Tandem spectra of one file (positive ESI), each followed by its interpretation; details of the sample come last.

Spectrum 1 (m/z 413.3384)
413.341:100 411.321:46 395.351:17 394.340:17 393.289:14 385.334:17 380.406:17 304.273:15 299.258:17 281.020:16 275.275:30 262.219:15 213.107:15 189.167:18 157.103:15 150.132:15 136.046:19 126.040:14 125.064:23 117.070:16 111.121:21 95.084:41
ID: Ion formula probably C28H45O2+. A better scan would help confirm this. Some main peaks are unassigned, so the spectrum may be mixed. Retention time: 478 s.

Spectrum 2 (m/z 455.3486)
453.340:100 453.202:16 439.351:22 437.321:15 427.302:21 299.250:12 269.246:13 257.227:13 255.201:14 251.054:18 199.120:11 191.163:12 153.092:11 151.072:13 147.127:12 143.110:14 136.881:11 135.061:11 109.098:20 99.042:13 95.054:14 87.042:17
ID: Ion formula probably C30H47O3+. A better scan would help confirm this. Some main peaks are unassigned, so the spectrum may be mixed. Retention time: 478 s.

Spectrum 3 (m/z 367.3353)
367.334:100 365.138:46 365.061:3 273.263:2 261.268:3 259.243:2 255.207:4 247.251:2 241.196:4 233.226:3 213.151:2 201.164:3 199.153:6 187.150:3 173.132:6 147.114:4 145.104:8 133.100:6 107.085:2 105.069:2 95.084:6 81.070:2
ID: Ion formula probably C27H43+. Retention time: 479 s.

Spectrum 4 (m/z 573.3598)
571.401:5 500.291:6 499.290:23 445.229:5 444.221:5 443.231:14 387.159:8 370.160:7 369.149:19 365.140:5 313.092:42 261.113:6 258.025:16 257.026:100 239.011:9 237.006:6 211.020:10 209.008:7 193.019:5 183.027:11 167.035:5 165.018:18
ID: Ion formula probably C30H53O10+. A better scan would help confirm this. Some main peaks are unassigned, so the spectrum may be mixed. Retention time: 479 s.

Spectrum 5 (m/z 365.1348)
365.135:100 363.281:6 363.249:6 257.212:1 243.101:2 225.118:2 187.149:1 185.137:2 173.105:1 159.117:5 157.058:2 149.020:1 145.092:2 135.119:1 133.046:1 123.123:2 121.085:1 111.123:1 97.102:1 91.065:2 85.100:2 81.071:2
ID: Composition C20H22NaO5+; not identified further. This ion alone may not settle the call. Retention time: 480 s.

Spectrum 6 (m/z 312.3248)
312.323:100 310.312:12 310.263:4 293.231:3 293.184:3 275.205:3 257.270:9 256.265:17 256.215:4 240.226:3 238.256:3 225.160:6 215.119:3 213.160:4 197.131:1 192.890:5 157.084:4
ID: Ion formula probably C20H42NO+. Retention time: 480 s.

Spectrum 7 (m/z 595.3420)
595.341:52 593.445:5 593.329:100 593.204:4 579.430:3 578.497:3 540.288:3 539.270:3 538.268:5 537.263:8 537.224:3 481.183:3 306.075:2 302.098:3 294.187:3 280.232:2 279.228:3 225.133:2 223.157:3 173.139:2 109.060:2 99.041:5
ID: Ion formula probably C30H52NaO10+. This ion alone may not settle the call. Retention time: 481 s.

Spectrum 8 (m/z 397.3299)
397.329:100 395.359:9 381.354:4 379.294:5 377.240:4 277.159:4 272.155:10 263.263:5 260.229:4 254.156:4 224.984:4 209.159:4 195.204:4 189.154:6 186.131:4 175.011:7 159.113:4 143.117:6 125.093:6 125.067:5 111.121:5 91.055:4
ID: Ion formula probably C24H45O4+. A better scan would help confirm this. Retention time: 481 s.

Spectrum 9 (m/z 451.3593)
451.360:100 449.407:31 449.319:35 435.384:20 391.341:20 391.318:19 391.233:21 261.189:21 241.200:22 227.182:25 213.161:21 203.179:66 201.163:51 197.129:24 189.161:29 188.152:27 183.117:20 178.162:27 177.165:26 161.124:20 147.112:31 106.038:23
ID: Composition C31H47O2+; not identified further. A better scan would help confirm this. Some main peaks are unassigned, so the spectrum may be mixed. Retention time: 482 s.

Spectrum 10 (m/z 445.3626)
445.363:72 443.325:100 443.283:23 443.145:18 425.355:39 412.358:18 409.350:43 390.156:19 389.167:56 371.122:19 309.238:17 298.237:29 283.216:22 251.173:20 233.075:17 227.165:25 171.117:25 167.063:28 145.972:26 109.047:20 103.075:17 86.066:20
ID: Ion formula probably C29H49O3+. A better scan would help confirm this. Some main peaks are unassigned, so the spectrum may be mixed. Retention time: 483 s.

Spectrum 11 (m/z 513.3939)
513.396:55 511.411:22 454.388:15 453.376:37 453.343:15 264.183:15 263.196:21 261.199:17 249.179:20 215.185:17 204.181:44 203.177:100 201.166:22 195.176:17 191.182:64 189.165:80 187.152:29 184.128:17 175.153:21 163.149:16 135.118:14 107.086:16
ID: Composition C33H53O4+; not identified further. Some main peaks are unassigned, so the spectrum may be mixed. Retention time: 484 s.

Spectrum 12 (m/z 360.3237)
360.323:100[C24H42NO+ (precursor)] 286.252:4[C20H32N+ (C4H10O lost)] 256.259:5 248.047:3 231.145:4 173.132:4[C13H17+] 163.071:11 123.095:6 122.091:13 107.073:3 105.070:34[C8H9+] 85.106:2
ID: Ion C24H42NO+, likely [M+H]+ of C24H41NO; structure open. Estimated probability 0.94. Retention time: 486 s.
Structure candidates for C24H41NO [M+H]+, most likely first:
  C16 0 N-Acyl 2-phenylethylamine, CCCCCCCCCCCCCCCC(=O)NCCc1ccccc1 (0.30)
  other (0.70)

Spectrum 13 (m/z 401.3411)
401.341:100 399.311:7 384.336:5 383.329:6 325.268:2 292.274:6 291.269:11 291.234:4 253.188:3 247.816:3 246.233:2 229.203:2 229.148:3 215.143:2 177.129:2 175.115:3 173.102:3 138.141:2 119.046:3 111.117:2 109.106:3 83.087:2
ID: Ion formula probably C27H45O2+. Retention time: 488 s.

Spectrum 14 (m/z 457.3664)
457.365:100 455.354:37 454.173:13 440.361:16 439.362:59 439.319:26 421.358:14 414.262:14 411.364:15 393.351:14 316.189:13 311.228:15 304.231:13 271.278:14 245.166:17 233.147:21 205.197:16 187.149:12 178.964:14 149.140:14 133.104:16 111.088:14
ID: Composition C30H49O3+; not identified further. Retention time: 488 s.

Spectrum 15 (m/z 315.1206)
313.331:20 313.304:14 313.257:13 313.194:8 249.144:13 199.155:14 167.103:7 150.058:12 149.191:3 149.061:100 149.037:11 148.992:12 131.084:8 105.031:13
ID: Tentatively Diethylene glycol dibenzoate, O=C(OCCOCCOC(=O)c1ccccc1)c1ccccc1 (C18H18O5, [M+H]+). Retention time: 488 s.

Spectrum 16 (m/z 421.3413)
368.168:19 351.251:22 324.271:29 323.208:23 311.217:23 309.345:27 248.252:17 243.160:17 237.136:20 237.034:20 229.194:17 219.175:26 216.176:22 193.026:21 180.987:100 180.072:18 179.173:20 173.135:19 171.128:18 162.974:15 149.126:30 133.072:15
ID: Ion formula probably C28H46NaO+. This ion alone may not settle the call. Some main peaks are unassigned, so the spectrum may be mixed. Retention time: 492 s.

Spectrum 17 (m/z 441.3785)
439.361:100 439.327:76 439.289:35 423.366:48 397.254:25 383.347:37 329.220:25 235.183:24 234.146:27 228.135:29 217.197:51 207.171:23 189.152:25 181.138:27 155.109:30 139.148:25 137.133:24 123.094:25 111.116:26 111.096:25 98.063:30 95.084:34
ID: Low-mass fragments fit 139.148 C10H19+, 137.133 C10H17+, 111.116 C8H15+. Retention time: 493 s.

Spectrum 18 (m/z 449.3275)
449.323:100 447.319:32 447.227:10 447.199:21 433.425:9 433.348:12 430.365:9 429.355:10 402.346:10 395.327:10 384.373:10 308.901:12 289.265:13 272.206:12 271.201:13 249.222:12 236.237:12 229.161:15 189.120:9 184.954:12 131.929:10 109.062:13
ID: Ion formula probably C25H46NaO5+. This ion alone may not settle the call. Retention time: 494 s.

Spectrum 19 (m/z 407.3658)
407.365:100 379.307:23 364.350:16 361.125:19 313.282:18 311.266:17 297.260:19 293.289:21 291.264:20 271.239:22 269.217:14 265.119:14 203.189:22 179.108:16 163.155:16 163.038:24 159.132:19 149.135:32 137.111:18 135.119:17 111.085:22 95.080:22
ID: Ion formula probably C30H47+. This ion alone may not settle the call. Some main peaks are unassigned, so the spectrum may be mixed. Retention time: 496 s.

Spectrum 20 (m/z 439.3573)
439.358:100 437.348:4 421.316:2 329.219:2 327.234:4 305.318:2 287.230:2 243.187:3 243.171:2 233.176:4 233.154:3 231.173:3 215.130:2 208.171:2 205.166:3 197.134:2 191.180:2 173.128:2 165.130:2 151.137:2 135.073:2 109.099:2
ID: Ion formula probably C30H47O2+. Retention time: 498 s.

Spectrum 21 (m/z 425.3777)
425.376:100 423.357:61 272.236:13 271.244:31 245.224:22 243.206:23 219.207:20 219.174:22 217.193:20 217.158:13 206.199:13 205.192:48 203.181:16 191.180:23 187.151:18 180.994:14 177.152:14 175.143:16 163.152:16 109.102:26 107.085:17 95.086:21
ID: Composition C30H49O+; not identified further. Retention time: 499 s.

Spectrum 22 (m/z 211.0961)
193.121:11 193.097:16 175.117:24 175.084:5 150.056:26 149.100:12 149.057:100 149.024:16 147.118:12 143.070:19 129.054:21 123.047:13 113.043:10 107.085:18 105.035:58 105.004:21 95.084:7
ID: Composition C11H15O4+; not identified further. A better scan would help confirm this. Some main peaks are unassigned, so the spectrum may be mixed. Retention time: 500 s.

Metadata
Organism: Homo sapiens
Acquired on: maXis
Preparation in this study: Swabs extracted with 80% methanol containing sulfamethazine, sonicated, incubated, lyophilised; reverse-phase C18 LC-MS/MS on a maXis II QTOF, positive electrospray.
Material: skin swab
Clinical group: deceased
Method: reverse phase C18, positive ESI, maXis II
Extract: 80% methanol
Treatment: decomposition of donor body outdoors
Project: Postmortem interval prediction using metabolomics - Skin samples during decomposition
